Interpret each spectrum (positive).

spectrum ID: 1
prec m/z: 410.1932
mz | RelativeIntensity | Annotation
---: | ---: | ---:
84.0450 | 7 | C4H6NO+
84.0795 | 7 | 
86.0973 | 16 | C5H12N+
119.0494 | 13 | C8H7O+
120.0815 | 18 | 
129.1023 | 15 | C6H13N2O+
132.1022 | 13 | C6H14NO2+
136.0760 | 100 | C8H10NO+
137.0786 | 9 | 
143.0840 | 12 | 
143.1188 | 11 | C7H15N2O+
166.0872 | 28 | C9H12NO2+
191.0831 | 9 | 
206.0828 | 9 | 
219.1145 | 8 | 
233.0914 | 9 | C12H13N2O3+
251.1033 | 31 | C12H15N2O4+
252.1090 | 8 | 
END
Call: Ion C19H28N3O7+, likely [M+H]+ of C19H27N3O7; structure open. Class: Polypeptides. RT 3.8 min.
Candidates for C19H27N3O7 [M+H]+, with the chance of each: Asp-Tyr-Ile, CCC(C)C(NC(=O)C(Cc1ccc(O)cc1)NC(=O)C(N)CC(=O)O)C(=O)O, p=0.10; Asp-Tyr-Leu, CC(C)CC(NC(=O)C(Cc1ccc(O)cc1)NC(=O)C(N)CC(=O)O)C(=O)O, p=0.09; something else, p=0.81

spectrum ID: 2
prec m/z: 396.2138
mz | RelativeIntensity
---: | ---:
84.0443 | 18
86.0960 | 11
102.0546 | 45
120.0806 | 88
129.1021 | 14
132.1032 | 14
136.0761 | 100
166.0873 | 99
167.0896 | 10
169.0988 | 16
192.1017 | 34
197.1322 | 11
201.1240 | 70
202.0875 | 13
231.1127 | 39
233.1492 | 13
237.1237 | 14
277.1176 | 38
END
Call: Fragments with one fitting formula: 136.0761 C8H10NO+, 102.0546 C4H8NO2+, 86.0960 C5H12N+, 84.0443 C4H6NO+. Often a marker: 136.0761 (tyrosine immonium), 84.0443 (glutamate or glutamine fragment); isomers are possible. RT 3.8 min.

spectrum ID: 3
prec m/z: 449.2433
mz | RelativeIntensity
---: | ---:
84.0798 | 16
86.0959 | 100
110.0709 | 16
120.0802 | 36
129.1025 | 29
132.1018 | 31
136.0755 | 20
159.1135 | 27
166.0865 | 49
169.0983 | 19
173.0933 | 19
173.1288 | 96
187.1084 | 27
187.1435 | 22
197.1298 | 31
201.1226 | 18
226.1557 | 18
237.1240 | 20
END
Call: Fragments with one fitting formula: 129.1025 C6H13N2O+, 86.0959 C5H12N+, 84.0798 C5H10N+. Often a marker: 86.0959 (leucine or isoleucine immonium), 84.0798 (lysine or pipecolate immonium); isomers are possible. RT 3.9 min.

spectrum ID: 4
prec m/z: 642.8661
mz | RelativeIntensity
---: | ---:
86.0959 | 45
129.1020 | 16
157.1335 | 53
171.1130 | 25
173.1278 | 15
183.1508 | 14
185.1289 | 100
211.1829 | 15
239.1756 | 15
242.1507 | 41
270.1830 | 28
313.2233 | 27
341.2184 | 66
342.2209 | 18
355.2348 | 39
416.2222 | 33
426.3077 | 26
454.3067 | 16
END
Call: Fragments with one fitting formula: 86.0959 C5H12N+. Often a marker: 86.0959 (leucine or isoleucine immonium); isomers are possible. RT 3.9 min.

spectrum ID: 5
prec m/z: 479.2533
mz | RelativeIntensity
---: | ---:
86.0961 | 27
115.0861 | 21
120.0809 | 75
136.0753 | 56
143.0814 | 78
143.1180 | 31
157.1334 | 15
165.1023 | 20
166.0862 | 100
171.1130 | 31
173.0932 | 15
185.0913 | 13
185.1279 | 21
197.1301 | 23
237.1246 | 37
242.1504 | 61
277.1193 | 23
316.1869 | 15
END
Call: Fragments with one fitting formula: 115.0861 C5H11N2O+, 86.0961 C5H12N+. Often a marker: 86.0961 (leucine or isoleucine immonium); isomers are possible. RT 3.9 min.

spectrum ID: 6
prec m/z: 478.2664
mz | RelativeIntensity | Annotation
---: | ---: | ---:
86.0962 | 57 | C5H12N+
115.0866 | 21 | C5H11N2O+
120.0808 | 63 | 
129.1025 | 26 | C6H13N2O+
132.1027 | 17 | C6H14NO2+
136.0753 | 37 | C8H10NO+
143.0819 | 67 | C6H11N2O2+
143.1170 | 26 | C7H15N2O+
166.0866 | 100 | C9H12NO2+
171.1125 | 32 | C8H15N2O2+
173.1293 | 36 | 
197.1283 | 25 | C10H17N2O2+
201.1251 | 30 | C12H18NaO+
203.0667 | 25 | 
214.1192 | 17 | 
235.0743 | 17 | 
237.1238 | 32 | 
242.1518 | 45 | C14H21NNaO+
END
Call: Ion C21H37N5NaO6+, likely [M+Na]+ of C21H37N5O6; structure open. Another ion of the same compound would help confirm this. RT 3.9 min.

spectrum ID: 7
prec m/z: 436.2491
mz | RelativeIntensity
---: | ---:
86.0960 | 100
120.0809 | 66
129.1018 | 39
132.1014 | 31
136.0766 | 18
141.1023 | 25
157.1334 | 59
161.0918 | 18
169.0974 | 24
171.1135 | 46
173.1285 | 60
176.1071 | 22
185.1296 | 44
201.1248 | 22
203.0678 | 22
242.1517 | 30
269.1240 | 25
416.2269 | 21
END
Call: Fragments with one fitting formula: 161.0918 C6H13N2O3+, 136.0766 C8H10NO+, 86.0960 C5H12N+. Often a marker: 136.0766 (tyrosine immonium), 86.0960 (leucine or isoleucine immonium); isomers are possible. RT 4.0 min.

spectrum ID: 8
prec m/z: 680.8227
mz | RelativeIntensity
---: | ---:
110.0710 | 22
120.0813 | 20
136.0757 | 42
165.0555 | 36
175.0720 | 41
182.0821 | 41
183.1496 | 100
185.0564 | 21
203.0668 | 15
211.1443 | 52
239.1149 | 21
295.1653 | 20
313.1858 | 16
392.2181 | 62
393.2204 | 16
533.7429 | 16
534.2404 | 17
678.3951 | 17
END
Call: No annotation. RT 4.0 min.

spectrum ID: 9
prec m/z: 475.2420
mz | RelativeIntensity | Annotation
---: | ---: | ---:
86.0965 | 42 | C5H12N+
120.0798 | 11 | 
129.1017 | 10 | C6H13N2O+
132.1019 | 21 | C6H14NO2+
136.0757 | 11 | C8H10NO+
141.1018 | 14 | C7H13N2O+
156.1028 | 12 | C8H14NO2+
183.1124 | 11 | C9H15N2O2+
185.1651 | 16 | C10H21N2O+
187.1442 | 36 | C9H19N2O2+
197.1307 | 20 | 
201.1243 | 100 | C9H17N2O3+
202.1256 | 15 | 
215.1407 | 9 | 
229.1197 | 10 | C13H15N3O+•
242.1501 | 22 | C11H20N3O3+
243.1340 | 22 | C11H19N2O4+
247.1308 | 13 | C13H17N3O2+•
END
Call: Ion formula probably C20H35N4O9+. The call may need more than this one scan. RT 4.0 min.

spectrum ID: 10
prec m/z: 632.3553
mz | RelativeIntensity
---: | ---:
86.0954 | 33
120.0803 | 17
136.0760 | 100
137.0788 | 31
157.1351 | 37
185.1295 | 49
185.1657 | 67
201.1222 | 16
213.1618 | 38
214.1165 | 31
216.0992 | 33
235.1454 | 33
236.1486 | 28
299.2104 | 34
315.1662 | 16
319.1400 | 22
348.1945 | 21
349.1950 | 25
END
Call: Fragments with one fitting formula: 136.0760 C8H10NO+, 86.0954 C5H12N+. Often a marker: 136.0760 (tyrosine immonium), 86.0954 (leucine or isoleucine immonium); isomers are possible. RT 4.1 min.

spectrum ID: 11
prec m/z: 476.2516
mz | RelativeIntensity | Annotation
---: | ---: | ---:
86.0958 | 64 | C5H12N+
120.0804 | 27 | 
130.0654 | 41 | C9H8N+
132.0818 | 20 | 
132.1019 | 26 | C6H14NO2+
158.0964 | 47 | C11H12N+
159.0918 | 96 | C10H11N2+
170.0605 | 41 | C11H8NO+
183.1137 | 39 | C9H15N2O2+
185.1646 | 20 | C10H21N2O+
197.1294 | 18 | C10H17N2O2+
200.1030 | 22 | C8H14N3O3+
201.1238 | 100 | C9H17N2O3+
213.1032 | 29 | C13H13N2O+
215.1408 | 30 | C13H17N3+•
229.1184 | 43 | C10H17N2O4+
230.1282 | 31 | C13H16N3O+
243.1351 | 32 | C11H19N2O4+
END
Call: Ion C23H34N5O6+, likely [M+H]+ of C23H33N5O6; structure open. RT 4.1 min.

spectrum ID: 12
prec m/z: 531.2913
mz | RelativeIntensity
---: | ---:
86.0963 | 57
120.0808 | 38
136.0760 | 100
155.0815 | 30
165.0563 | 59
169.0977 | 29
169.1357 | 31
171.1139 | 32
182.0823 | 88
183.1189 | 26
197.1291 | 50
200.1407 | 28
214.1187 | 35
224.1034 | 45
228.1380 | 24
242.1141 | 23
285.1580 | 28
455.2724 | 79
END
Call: Fragments with one fitting formula: 136.0760 C8H10NO+, 86.0963 C5H12N+. Often a marker: 136.0760 (tyrosine immonium), 86.0963 (leucine or isoleucine immonium); isomers are possible. RT 4.1 min.

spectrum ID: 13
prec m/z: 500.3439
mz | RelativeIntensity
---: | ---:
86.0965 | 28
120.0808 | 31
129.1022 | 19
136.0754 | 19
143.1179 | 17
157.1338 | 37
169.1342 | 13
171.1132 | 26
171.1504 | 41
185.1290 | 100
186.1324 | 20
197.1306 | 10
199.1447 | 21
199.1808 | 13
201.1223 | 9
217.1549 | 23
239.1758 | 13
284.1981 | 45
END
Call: Fragments with one fitting formula: 169.1342 C9H17N2O+, 157.1338 C8H17N2O+, 86.0965 C5H12N+. Often a marker: 86.0965 (leucine or isoleucine immonium); isomers are possible. RT 4.2 min.

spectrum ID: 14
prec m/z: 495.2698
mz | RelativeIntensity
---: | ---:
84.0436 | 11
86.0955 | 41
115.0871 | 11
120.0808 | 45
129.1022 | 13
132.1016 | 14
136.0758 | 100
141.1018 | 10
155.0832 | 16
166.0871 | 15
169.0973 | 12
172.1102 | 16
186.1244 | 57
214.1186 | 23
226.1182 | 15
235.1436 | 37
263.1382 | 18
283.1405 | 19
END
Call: Fragments with one fitting formula: 166.0871 C9H12NO2+, 115.0871 C5H11N2O+, 86.0955 C5H12N+, 84.0436 C4H6NO+. Often a marker: 86.0955 (leucine or isoleucine immonium); isomers are possible. RT 4.2 min.

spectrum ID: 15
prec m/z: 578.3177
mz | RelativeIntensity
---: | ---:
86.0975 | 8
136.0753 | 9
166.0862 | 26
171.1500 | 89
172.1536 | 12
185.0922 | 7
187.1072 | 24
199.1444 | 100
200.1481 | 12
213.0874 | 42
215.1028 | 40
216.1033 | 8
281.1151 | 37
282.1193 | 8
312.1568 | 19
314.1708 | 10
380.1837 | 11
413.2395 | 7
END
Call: Fragments with one fitting formula: 171.1500 C9H19N2O+. RT 4.2 min.

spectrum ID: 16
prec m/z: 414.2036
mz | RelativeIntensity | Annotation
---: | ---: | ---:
86.0957 | 14 | C5H12N+
120.0808 | 100 | 
121.0842 | 8 | 
129.1032 | 5 | C6H13N2O+
132.1036 | 5 | 
136.0755 | 8 | C8H10NO+
143.1174 | 5 | C7H15N2O+
157.1352 | 9 | 
159.0925 | 7 | C10H11N2+
166.0869 | 22 | C9H12NO2+
176.1076 | 59 | C11H14NO+
177.1110 | 8 | 
185.1666 | 6 | 
186.0918 | 10 | C12H12NO+
221.1290 | 26 | C12H17N2O2+
249.1245 | 8 | C13H17N2O3+
251.1033 | 12 | C12H15N2O4+
267.1349 | 11 | C13H19N2O4+
END
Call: Likely Phe-Thr-Phe, CC(O)C(NC(=O)C(N)Cc1ccccc1)C(=O)NC(Cc1ccccc1)C(=O)O or a close isomer (C22H27N3O5, [M+H]+). Class: Polypeptides. RT 4.2 min.
Candidates for C22H27N3O5 [M+H]+, with the chance of each: Phe-Thr-Phe, CC(O)C(NC(=O)C(N)Cc1ccccc1)C(=O)NC(Cc1ccccc1)C(=O)O, p=0.71; something else, p=0.29

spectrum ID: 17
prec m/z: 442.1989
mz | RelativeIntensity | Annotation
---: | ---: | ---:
86.0956 | 17 | C5H12N+
102.0536 | 6 | 
120.0808 | 100 | 
121.0839 | 9 | 
136.0756 | 56 | C8H10NO+
137.0790 | 5 | 
166.0863 | 16 | C9H12NO2+
169.1346 | 9 | 
183.1491 | 11 | C10H19N2O+
185.1659 | 5 | C10H21N2O+
188.0711 | 7 | C11H10NO2+
197.1283 | 6 | C10H17N2O2+
211.1463 | 7 | 
231.1139 | 8 | C13H15N2O2+
249.1241 | 28 | C13H17N2O3+
249.1590 | 10 | C14H21N2O2+
277.1186 | 17 | C14H17N2O4+
329.1502 | 6 | C18H21N2O4+
END
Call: [M+H]+ of C23H27N3O6; a weak lead is Glu-Phe-Phe, NC(CCC(=O)O)C(=O)NC(Cc1ccccc1)C(=O)NC(Cc1ccccc1)C(=O)O or something close to it. RT 4.2 min.
Candidates for C23H27N3O6 [M+H]+, with the chance of each: Glu-Phe-Phe, NC(CCC(=O)O)C(=O)NC(Cc1ccccc1)C(=O)NC(Cc1ccccc1)C(=O)O, p=0.09; Phe-Glu-Phe, NC(Cc1ccccc1)C(=O)NC(CCC(=O)O)C(=O)NC(Cc1ccccc1)C(=O)O, p=0.05; something else, p=0.86

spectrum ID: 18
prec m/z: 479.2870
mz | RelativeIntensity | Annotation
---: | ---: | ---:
86.0961 | 34 | C5H12N+
110.0704 | 10 | C5H8N3+
120.0808 | 100 | 
129.1012 | 11 | C6H13N2O+
130.0655 | 10 | C9H8N+
136.0760 | 19 | C8H10NO+
159.0924 | 21 | C10H11N2+
166.0856 | 28 | C9H12NO2+
173.1291 | 30 | C8H17N2O2+
176.1090 | 17 | 
187.1435 | 35 | C9H19N2O2+
188.0702 | 13 | C11H10NO2+
197.1250 | 10 | C5H17N4O4+
201.1223 | 14 | C9H17N2O3+
215.1409 | 15 | C13H17N3+•
221.1291 | 14 | C12H17N2O2+
231.1117 | 18 | C13H15N2O2+
249.1250 | 22 | C16H15N3+•
END
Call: Ion formula probably C24H39N4O6+. A better scan would help confirm this. RT 4.3 min.

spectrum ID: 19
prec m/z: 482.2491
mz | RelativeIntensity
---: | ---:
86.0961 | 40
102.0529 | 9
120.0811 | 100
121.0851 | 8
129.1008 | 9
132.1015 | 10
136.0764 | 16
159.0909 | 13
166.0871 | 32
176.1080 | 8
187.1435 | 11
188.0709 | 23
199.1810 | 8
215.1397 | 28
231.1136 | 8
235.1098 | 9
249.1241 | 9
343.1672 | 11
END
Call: Fragments with one fitting formula: 166.0871 C9H12NO2+, 159.0909 C10H11N2+, 136.0764 C8H10NO+, 86.0961 C5H12N+. Often a marker: 136.0764 (tyrosine immonium), 86.0961 (leucine or isoleucine immonium); isomers are possible. RT 4.3 min.

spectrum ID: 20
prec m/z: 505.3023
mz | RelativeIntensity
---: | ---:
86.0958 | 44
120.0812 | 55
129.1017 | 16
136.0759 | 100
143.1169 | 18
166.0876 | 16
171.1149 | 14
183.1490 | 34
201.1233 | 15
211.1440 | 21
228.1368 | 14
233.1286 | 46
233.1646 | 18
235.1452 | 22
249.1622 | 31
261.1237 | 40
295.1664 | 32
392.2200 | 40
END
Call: Fragments with one fitting formula: 136.0759 C8H10NO+, 86.0958 C5H12N+. Often a marker: 136.0759 (tyrosine immonium), 86.0958 (leucine or isoleucine immonium); isomers are possible. RT 4.3 min.

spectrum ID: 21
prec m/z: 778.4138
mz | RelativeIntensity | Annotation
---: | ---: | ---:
125.0706 | 6 | C6H9N2O+
136.0757 | 12 | C8H10NO+
159.0929 | 9 | 
185.1651 | 9 | C10H21N2O+
213.1606 | 20 | C11H21N2O2+
256.1448 | 30 | C15H18N3O+
261.1234 | 7 | C14H17N2O3+
284.1397 | 44 | C16H18N3O2+
285.1418 | 11 | 
289.1200 | 9 | 
306.1469 | 18 | 
385.1878 | 15 | 
403.1985 | 100 | 
404.2012 | 24 | 
447.2005 | 5 | 
566.2597 | 23 | 
567.2676 | 8 | C31H39N2O8+
778.4174 | 8 | C40H56N7O9+ (precursor)
END
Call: [M+H]+ of C40H55N7O9; a weak lead is CCC(C)C(N)C(=O)NC(C(=O)NC(Cc1ccc(O)cc1)C(=O)N1CCCC1C(=O)NC(Cc1c[nH]c2ccccc12)C(=O)NC(C(=O)O)C(C)O)C(C)C or something close to it. Class: Polypeptides. RT 4.4 min.
Candidates for C40H55N7O9 [M+H]+, with the chance of each: CCC(C)C(N)C(=O)NC(C(=O)NC(Cc1ccc(O)cc1)C(=O)N1CCCC1C(=O)NC(Cc1c[nH]c2ccccc12)C(=O)NC(C(=O)O)C(C)O)C(C)C, p=0.23; something else, p=0.77

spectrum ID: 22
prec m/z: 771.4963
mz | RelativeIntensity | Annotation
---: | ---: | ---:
171.1491 | 10 | C9H19N2O+
185.1288 | 41 | C9H17N2O2+
199.1448 | 19 | C10H19N2O2+
239.1769 | 11 | 
270.1821 | 15 | C13H24N3O3+
284.1982 | 100 | 
285.2010 | 16 | 
355.2716 | 27 | 
369.2498 | 14 | 
383.2656 | 80 | 
384.2697 | 20 | 
424.2550 | 16 | 
470.2974 | 13 | 
482.3341 | 28 | 
523.3248 | 19 | 
569.3643 | 14 | 
622.3910 | 12 | 
771.4963 | 15 | C36H67N8O10+ (precursor)
END
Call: Ion formula probably C36H67N8O10+. RT 4.4 min.

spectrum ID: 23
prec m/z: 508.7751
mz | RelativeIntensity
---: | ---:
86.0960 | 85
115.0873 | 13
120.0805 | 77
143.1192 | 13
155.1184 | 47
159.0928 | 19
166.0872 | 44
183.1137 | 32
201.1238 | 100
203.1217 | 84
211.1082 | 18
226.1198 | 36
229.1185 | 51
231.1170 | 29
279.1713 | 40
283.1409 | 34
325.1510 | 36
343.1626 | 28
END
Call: Fragments with one fitting formula: 166.0872 C9H12NO2+, 155.1184 C8H15N2O+, 115.0873 C5H11N2O+, 86.0960 C5H12N+. Often a marker: 86.0960 (leucine or isoleucine immonium); isomers are possible. RT 4.5 min.

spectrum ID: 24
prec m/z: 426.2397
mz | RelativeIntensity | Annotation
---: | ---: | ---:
86.0961 | 26 | C5H12N+
120.0806 | 100 | 
121.0835 | 8 | 
129.1016 | 4 | C6H13N2O+
233.1658 | 36 | C14H21N2O+
234.1708 | 7 | 
END
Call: [M+H]+ of C24H31N3O4; a weak lead is Leu-Phe-Phe, CC(C)CC(N)C(=O)NC(Cc1ccccc1)C(=O)NC(Cc1ccccc1)C(=O)O or something close to it. Class: Polypeptides. RT 4.5 min.
Candidates for C24H31N3O4 [M+H]+, with the chance of each: Phe-Leu-Phe, CC(C)CC(NC(=O)C(N)Cc1ccccc1)C(=O)NC(Cc1ccccc1)C(=O)O, p=0.25; Leu-Phe-Phe, CC(C)CC(N)C(=O)NC(Cc1ccccc1)C(=O)NC(Cc1ccccc1)C(=O)O, p=0.14; Phe-Phe-Leu, CC(C)CC(NC(=O)C(Cc1ccccc1)NC(=O)C(N)Cc1ccccc1)C(=O)O, p=0.04; Phe-Ile-Phe, CCC(C)C(NC(=O)C(N)Cc1ccccc1)C(=O)NC(Cc1ccccc1)C(=O)O, p=0.03; something else, p=0.54

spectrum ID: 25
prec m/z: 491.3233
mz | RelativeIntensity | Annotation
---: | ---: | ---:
86.0956 | 86 | C5H12N+
120.0807 | 87 | 
121.0841 | 16 | 
136.0753 | 37 | C8H10NO+
159.0921 | 17 | C10H11N2+
166.0882 | 18 | 
183.1502 | 20 | C10H19N2O+
185.1659 | 100 | 
186.1667 | 14 | 
199.1809 | 21 | C11H23N2O+
211.1434 | 24 | C11H19N2O2+
213.1606 | 49 | C11H21N2O2+
217.1355 | 26 | 
219.1520 | 31 | 
231.1698 | 14 | C11H23N2O3+
233.1674 | 31 | 
245.1282 | 19 | C14H17N2O2+
279.1720 | 38 | C15H23N2O3+
END
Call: Ion C26H43N4O5+, likely [M+H]+ of C26H42N4O5; structure open. Class: Polypeptides. RT 4.6 min.

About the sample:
Source: Kyphosus vaigiensis
Mass spectrometer: maXis
Study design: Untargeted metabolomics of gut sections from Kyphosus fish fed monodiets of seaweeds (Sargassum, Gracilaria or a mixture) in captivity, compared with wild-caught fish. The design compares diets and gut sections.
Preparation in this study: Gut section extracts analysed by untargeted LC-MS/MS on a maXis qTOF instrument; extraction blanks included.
Run details: treatment: Gracilaria diet; setting: farmed; material: stomach
Data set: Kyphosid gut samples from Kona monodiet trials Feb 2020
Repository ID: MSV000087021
